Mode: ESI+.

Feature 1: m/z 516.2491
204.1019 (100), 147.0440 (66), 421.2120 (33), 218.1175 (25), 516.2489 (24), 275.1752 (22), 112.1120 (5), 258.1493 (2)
Tentative formulas, best first: C30H34N3O5+ (100% of fragment height). If right, neutral C30H33N3O5, [M+H]+. Assuming C30H34N3O5+: main product ions: 421.2120 C25H29N2O4+, 275.1752 C16H23N2O2+, 218.1175 C13H16NO2+, 204.1019 C12H14NO2+, 147.0440 C9H7O2+, 112.1120 C7H14N+. RT 3.3 min.

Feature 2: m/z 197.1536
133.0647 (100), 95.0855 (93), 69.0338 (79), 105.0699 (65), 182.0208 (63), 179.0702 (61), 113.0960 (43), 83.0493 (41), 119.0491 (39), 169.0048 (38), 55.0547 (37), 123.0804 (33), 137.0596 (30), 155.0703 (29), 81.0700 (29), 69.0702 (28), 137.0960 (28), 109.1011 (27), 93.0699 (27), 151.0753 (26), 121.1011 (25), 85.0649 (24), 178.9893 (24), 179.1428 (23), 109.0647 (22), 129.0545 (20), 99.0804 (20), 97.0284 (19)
Ion formula C12H21O2+; adduct and structure open. (p = 0.99). RT 2.4 min.
Peak assignments: 55.0547 C4H7+; 69.0338 C4H5O+; 69.0702 C5H9+; 81.0700 C6H9+; 83.0493 C5H7O+; 85.0649 C5H9O+; 93.0699 C7H9+; 95.0855 C7H11+; 97.0284 C5H5O2+; 99.0804 C6H11O+; 105.0699 C8H9+; 109.0647 C7H9O+; 109.1011 C8H13+; 113.0960 C7H13O+; 123.0804 C8H11O+; 137.0960 C9H13O+; 179.1428 C12H19O+
Possible structures for C12H20O2 [M+H]+ (probability): Dodec-2-en-1,5-olide, CCCCCCCC1CC=CC(=O)O1, p=0.21; CC1OC2CCCCC(=O)C2(C)C1C, p=0.11; none of these, p=0.68

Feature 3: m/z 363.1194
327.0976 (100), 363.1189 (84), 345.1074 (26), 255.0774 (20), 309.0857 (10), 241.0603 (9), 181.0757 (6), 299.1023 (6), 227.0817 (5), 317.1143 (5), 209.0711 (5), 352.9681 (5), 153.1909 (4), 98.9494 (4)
Tentative composition C17H19N2O7+. (p = 0.70). RT 1.9 min.
Peak assignments: 181.0757 C12H9N2+; 209.0711 C13H9N2O+; 227.0817 C13H11N2O2+; 241.0603 C13H9N2O3+; 255.0774 C14H11N2O3+; 299.1023 C16H15N2O4+; 327.0976 C17H15N2O5+; 345.1074 C17H17N2O6+; 363.1189 C17H19N2O7+ (precursor)
Possible structures for C17H18N2O7 [M+H]+ (probability): O=C(O)c1cc2c([nH]c3ccccc32)c(C(O)C(O)C(O)C(O)CO)n1 (in silico), p=0.13; none of these, p=0.87

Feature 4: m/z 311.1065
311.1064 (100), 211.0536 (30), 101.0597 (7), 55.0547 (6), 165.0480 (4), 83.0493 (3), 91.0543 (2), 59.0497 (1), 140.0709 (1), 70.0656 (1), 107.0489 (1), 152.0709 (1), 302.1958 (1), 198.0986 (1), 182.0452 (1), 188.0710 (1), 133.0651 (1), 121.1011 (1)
Tentative formulas, best first: C14H19N2O4S+ (86% of fragment height). Mass differences fit C6H10O4 to 165.0480. Low-mass fragments fit 101.0597 C5H9O2+, 91.0543 C7H7+, 83.0493 C5H7O+, 55.0547 C4H7+. RT 2.2 min.

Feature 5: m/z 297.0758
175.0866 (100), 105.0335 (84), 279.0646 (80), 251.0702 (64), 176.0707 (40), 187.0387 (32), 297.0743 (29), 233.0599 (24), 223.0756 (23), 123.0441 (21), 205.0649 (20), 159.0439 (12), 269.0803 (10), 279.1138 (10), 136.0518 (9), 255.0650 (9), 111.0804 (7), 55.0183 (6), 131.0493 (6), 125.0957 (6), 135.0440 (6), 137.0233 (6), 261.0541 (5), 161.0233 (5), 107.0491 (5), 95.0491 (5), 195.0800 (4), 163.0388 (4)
Likely formula C17H12O5 ([M+H]+, ion C17H13O5+). (p = 0.72). RT 3.0 min.
Peak assignments: 55.0183 C3H3O+; 95.0491 C6H7O+; 105.0335 C7H5O+; 107.0491 C7H7O+; 123.0441 C7H7O2+; 131.0493 C9H7O+; 135.0440 C8H7O2+; 137.0233 C7H5O3+; 159.0439 C10H7O2+; 161.0233 C9H5O3+; 163.0388 C9H7O3+; 187.0387 C11H7O3+; 195.0800 C14H11O+; 205.0649 C15H9O+; 223.0756 C15H11O2+; 233.0599 C16H9O2+; 251.0702 C16H11O3+; 255.0650 C15H11O4+; 261.0541 C17H9O3+; 269.0803 C16H13O4+; 279.0646 C17H11O4+; 297.0743 C17H13O5+ (precursor)
Possible structures (probability): O=C(C=Cc1ccc(O)c(O)c1)c1ccc2occc2c1O as [M+H]+, p=0.10; O=c1oc(C=Cc2ccc(O)c(O)c2)cc2cccc(O)c12 as [M+H]+ (in silico), p=0.08; salvianolic acid F, O=C(O)C=Cc1ccc(O)c(O)c1C=Cc1ccc(O)c(O)c1 as [M+H-H2O]+, p=0.05; none of these, p=0.77

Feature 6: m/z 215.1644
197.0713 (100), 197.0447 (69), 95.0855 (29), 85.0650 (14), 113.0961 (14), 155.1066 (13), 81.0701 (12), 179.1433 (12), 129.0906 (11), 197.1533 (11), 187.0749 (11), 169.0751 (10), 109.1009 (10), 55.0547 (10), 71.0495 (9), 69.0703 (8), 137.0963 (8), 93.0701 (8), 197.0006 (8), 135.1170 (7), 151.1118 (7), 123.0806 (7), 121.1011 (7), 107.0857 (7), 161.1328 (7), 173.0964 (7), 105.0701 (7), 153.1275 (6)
Tentative composition C12H23O3+. RT 2.4 min.

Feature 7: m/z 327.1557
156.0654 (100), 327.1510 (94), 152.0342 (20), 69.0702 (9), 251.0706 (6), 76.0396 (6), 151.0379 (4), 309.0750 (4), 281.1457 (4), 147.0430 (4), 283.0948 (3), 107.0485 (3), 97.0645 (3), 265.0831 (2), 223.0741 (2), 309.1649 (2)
Tentative formulas, best first: C15H23N2O6+ (49% of fragment height). Low-mass fragments fit 156.0654 C7H10NO3+, 76.0396 C2H6NO2+, 69.0702 C5H9+. RT 2.6 min.

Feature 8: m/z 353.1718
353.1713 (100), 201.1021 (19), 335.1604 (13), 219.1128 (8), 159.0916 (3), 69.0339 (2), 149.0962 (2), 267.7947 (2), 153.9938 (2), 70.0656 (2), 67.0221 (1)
Likely formula C17H24N2O6 ([M+H]+, ion C17H25N2O6+). (p = 0.90). RT 1.9 min.
Peak assignments: 69.0339 C4H5O+; 70.0656 C4H8N+; 149.0962 C10H13O+; 159.0916 C10H11N2+; 201.1021 C12H13N2O+; 219.1128 C12H15N2O2+; 335.1604 C17H23N2O5+; 353.1713 C17H25N2O6+ (precursor)

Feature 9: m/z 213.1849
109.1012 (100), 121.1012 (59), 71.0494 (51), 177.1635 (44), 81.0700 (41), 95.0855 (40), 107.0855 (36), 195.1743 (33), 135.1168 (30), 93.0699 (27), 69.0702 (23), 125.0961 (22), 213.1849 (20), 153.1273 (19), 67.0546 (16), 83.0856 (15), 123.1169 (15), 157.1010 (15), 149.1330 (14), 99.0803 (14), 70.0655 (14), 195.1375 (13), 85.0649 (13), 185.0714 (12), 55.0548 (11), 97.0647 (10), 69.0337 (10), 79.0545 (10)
Mass differences fit H2O to 195.1743, 2 H2O to 177.1635. Low-mass fragments fit 153.1273 C10H17O+, 125.0961 C8H13O+, 123.1169 C9H15+, 109.1012 C8H13+, 99.0803 C6H11O+, 97.0647 C6H9O+, 95.0855 C7H11+, 85.0649 C5H9O+, 83.0856 C6H11+, 81.0700 C6H9+, 71.0494 C4H7O+, 69.0702 C5H9+, 69.0337 C4H5O+, 67.0546 C5H7+. RT 3.4 min.

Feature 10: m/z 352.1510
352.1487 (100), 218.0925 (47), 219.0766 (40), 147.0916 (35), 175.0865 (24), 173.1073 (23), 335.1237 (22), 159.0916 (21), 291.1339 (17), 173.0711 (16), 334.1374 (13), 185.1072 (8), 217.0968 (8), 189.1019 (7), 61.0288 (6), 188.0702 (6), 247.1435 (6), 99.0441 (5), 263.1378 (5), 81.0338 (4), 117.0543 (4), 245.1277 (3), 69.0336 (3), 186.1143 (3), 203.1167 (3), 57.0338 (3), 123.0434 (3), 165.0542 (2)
[M+H]+ of C16H21N3O6; a weak lead is Cc1cc2nc(C(N)=O)c(=O)n(CC(O)C(O)C(O)CO)c2cc1C or something close to it. (p = 0.52). RT 2.5 min.
Peak assignments: 57.0338 C3H5O+; 61.0288 C2H5O2+; 69.0336 C4H5O+; 81.0338 C5H5O+; 99.0441 C5H7O2+; 117.0543 C5H9O3+; 123.0434 C7H7O2+; 147.0916 C9H11N2+; 159.0916 C10H11N2+; 165.0542 C9H9O3+; 173.0711 C10H9N2O+; 173.1073 C11H13N2+; 175.0865 C10H11N2O+; 185.1072 C12H13N2+; 188.0702 C11H10NO2+; 189.1019 C11H13N2O+; 217.0968 C12H13N2O2+; 218.0925 C11H12N3O2+; 219.0766 C11H11N2O3+; 245.1277 C14H17N2O2+; 247.1435 C14H19N2O2+; 291.1339 C15H19N2O4+; 335.1237 C16H19N2O6+; 352.1487 C16H22N3O6+ (precursor)
Possible structures for C16H21N3O6 [M+H]+ (probability): Cc1cc2nc(C(N)=O)c(=O)n(CC(O)C(O)C(O)CO)c2cc1C, p=0.36; none of these, p=0.64

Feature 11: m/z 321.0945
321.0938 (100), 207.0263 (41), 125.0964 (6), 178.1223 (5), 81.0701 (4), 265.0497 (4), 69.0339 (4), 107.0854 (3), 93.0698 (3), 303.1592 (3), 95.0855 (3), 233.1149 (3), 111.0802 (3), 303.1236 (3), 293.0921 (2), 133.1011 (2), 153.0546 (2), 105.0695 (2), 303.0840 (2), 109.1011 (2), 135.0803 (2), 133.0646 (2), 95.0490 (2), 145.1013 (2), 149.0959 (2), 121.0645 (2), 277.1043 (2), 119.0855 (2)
Tentative composition C14H18NaO7+. (p = 0.80). RT 3.1 min.
Peak assignments: 69.0339 C4H5O+; 81.0701 C6H9+; 93.0698 C7H9+; 95.0490 C6H7O+; 95.0855 C7H11+; 105.0695 C8H9+; 107.0854 C8H11+; 109.1011 C8H13+; 111.0802 C7H11O+; 119.0855 C9H11+; 121.0645 C8H9O+; 125.0964 C8H13O+; 133.0646 C9H9O+; 135.0803 C9H11O+; 145.1013 C11H13+; 149.0959 C10H13O+; 153.0546 C8H9O3+; 207.0263 C8H8NaO5+; 233.1149 C12H18NaO3+; 277.1043 C13H18NaO5+; 303.0840 C14H16NaO6+; 321.0938 C14H18NaO7+ (precursor)

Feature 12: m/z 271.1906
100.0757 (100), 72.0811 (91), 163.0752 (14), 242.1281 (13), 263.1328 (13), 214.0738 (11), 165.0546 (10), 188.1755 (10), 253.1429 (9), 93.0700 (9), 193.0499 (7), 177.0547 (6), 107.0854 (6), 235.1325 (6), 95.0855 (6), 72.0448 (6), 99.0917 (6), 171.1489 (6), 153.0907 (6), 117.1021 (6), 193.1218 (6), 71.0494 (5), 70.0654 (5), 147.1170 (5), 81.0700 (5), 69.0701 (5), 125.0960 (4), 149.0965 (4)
Tentative composition C15H27O4+. This ion alone may not settle the call. Much of the strong signal is not assigned to this ion. RT 3.3 min.

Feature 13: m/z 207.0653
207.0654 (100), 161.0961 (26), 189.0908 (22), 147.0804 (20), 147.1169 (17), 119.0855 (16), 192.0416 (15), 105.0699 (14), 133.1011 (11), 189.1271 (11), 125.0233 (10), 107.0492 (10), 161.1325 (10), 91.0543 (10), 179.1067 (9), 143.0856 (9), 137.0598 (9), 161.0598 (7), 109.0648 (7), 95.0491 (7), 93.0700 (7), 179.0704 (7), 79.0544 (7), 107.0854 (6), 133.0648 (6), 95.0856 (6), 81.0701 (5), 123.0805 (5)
Likely formula C11H10O4 ([M+H]+, ion C11H11O4+). (p = 0.76). RT 2.8 min.
Peak assignments: 79.0544 C6H7+; 91.0543 C7H7+; 93.0700 C7H9+; 95.0491 C6H7O+; 105.0699 C8H9+; 107.0492 C7H7O+; 107.0854 C8H11+; 109.0648 C7H9O+; 119.0855 C9H11+; 123.0805 C8H11O+; 125.0233 C6H5O3+; 133.0648 C9H9O+; 137.0598 C8H9O2+; 161.0598 C10H9O2+; 179.0704 C10H11O3+; 192.0416 C10H8O4+•; 207.0654 C11H11O4+ (precursor)

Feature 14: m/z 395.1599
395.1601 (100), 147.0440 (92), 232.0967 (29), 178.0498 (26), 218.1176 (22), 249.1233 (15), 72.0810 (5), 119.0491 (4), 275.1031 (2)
Likely formula C22H22N2O5 ([M+H]+, ion C22H23N2O5+). (p = 0.83). RT 2.9 min.
Peak assignments: 72.0810 C4H10N+; 119.0491 C8H7O+; 147.0440 C9H7O2+; 178.0498 C9H8NO3+; 218.1176 C13H16NO2+; 232.0967 C13H14NO3+; 249.1233 C13H17N2O3+; 395.1601 C22H23N2O5+ (precursor)

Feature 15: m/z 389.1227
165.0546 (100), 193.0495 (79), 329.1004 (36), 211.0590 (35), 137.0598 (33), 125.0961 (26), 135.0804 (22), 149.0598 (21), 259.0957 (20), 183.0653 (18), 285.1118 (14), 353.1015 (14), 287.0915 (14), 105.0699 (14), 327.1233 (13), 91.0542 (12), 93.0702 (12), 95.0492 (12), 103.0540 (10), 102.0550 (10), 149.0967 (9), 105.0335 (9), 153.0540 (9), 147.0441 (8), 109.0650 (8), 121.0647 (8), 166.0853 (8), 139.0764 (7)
Tentative composition C20H21O8+. (p = 0.80). RT 3.3 min.
Peak assignments: 91.0542 C7H7+; 93.0702 C7H9+; 95.0492 C6H7O+; 103.0540 C8H7+; 105.0335 C7H5O+; 105.0699 C8H9+; 109.0650 C7H9O+; 121.0647 C8H9O+; 125.0961 C8H13O+; 135.0804 C9H11O+; 137.0598 C8H9O2+; 139.0764 C8H11O2+; 147.0441 C9H7O2+; 149.0598 C9H9O2+; 149.0967 C10H13O+; 153.0540 C8H9O3+; 165.0546 C9H9O3+; 183.0653 C9H11O4+; 193.0495 C10H9O4+; 259.0957 C15H15O4+; 285.1118 C17H17O4+; 287.0915 C16H15O5+; 327.1233 C19H19O5+; 353.1015 C20H17O6+
Possible structures for C20H20O8 [M+H]+ (probability): 3-O-methylfunicone, CC=Cc1occ(C(=O)c2c(OC)cc(OC)cc2C(=O)OC)c(=O)c1OC, p=0.19; none of these, p=0.81

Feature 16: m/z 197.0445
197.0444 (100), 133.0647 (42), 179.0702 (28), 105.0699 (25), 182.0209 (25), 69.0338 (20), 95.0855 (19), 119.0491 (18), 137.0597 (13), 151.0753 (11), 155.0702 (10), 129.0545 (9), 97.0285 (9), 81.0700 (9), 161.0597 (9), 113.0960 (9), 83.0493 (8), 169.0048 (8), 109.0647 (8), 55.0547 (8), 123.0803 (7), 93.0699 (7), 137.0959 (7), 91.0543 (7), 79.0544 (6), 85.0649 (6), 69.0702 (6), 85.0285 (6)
Tentative composition C9H9O5+. RT 2.4 min.

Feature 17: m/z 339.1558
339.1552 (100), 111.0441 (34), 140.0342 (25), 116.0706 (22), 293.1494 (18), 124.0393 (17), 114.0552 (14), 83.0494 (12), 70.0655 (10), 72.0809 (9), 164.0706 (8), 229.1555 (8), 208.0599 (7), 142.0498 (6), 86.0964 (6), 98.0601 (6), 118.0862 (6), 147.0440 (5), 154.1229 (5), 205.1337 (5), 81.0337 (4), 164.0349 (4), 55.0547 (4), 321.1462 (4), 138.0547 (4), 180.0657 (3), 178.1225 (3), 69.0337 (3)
Tentative composition C16H23N2O6+. (p = 0.63). RT 2.0 min.
Peak assignments: 55.0547 C4H7+; 69.0337 C4H5O+; 70.0655 C4H8N+; 72.0809 C4H10N+; 81.0337 C5H5O+; 83.0494 C5H7O+; 86.0964 C5H12N+; 98.0601 C5H8NO+; 111.0441 C6H7O2+; 114.0552 C5H8NO2+; 116.0706 C5H10NO2+; 118.0862 C5H12NO2+; 124.0393 C6H6NO2+; 138.0547 C7H8NO2+; 140.0342 C6H6NO3+; 142.0498 C6H8NO3+; 147.0440 C9H7O2+; 154.1229 C9H16NO+; 164.0349 C8H6NO3+; 164.0706 C9H10NO2+; 178.1225 C11H16NO+; 180.0657 C9H10NO3+; 205.1337 C12H17N2O+; 208.0599 C10H10NO4+; 293.1494 C15H21N2O4+; 339.1552 C16H23N2O6+ (precursor)

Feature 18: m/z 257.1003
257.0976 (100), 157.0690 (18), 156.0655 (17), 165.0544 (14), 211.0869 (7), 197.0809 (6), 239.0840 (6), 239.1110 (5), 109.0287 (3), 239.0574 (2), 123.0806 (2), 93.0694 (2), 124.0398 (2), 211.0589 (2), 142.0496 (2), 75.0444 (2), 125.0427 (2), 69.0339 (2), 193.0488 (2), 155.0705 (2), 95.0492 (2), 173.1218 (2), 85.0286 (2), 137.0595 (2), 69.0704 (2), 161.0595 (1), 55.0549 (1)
Mass differences fit C2H6O to 211.0589. Low-mass fragments fit 155.0705 C8H11O3+, 124.0398 C6H6NO2+, 123.0806 C8H11O+, 109.0287 C6H5O2+, 95.0492 C6H7O+, 93.0694 C7H9+, 85.0286 C4H5O2+, 75.0444 C3H7O2+, 69.0704 C5H9+, 69.0339 C4H5O+. RT 2.0 min.

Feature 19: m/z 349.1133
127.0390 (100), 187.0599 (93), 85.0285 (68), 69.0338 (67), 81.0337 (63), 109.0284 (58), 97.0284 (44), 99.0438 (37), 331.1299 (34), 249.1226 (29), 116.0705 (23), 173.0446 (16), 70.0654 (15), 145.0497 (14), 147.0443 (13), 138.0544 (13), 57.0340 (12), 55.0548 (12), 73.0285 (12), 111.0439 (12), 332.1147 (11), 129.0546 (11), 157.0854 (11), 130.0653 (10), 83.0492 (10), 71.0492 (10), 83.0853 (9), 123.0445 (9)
Mass differences fit C6H10O5 to 187.0599. Low-mass fragments fit 173.0446 C7H9O5+, 157.0854 C8H13O3+, 145.0497 C6H9O4+, 130.0653 C9H8N+, 129.0546 C6H9O3+, 127.0390 C6H7O3+, 123.0445 C7H7O2+, 116.0705 C5H10NO2+, 111.0439 C6H7O2+, 109.0284 C6H5O2+, 99.0438 C5H7O2+, 97.0284 C5H5O2+, 85.0285 C4H5O2+, 83.0853 C6H11+, 83.0492 C5H7O+, 81.0337 C5H5O+, 73.0285 C3H5O2+, 71.0492 C4H7O+, 70.0654 C4H8N+, 69.0338 C4H5O+, 57.0340 C3H5O+. RT 2.0 min.

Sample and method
Source given for the study: environmental samples
MS platform: Q Exactive
Preparation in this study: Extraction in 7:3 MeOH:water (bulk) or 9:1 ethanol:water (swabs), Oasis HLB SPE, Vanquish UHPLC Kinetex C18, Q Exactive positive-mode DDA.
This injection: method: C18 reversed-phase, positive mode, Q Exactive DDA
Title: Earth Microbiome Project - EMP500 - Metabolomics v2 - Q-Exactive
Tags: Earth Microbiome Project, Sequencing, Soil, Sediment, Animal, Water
